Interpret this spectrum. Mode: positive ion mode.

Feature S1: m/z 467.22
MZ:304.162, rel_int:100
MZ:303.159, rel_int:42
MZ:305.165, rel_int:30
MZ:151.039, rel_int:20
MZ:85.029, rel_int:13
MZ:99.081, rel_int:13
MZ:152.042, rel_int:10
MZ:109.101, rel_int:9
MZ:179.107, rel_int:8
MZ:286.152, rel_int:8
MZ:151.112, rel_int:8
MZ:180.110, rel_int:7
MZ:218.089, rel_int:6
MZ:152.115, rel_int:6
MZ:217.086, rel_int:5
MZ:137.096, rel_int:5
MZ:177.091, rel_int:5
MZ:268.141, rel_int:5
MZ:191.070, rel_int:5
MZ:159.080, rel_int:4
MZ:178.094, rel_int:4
Fragments with one fitting formula: 151.112 C10H15O+, 109.101 C8H13+, 99.081 C6H11O+, 85.029 C4H5O2+. RT 172 s.

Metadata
Sample origin: Euphorbiaceae
MS platform: Q-Exactive Plus
Preparation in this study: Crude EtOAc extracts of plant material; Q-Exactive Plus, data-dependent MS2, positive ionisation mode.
Sample metadata: method: Q-Exactive Plus, ddMS2, positive mode; setting: New Caledonia; extract: ethyl acetate; material: plant crude extract
Dataset: New Caledonian Euphorbiaceae part1
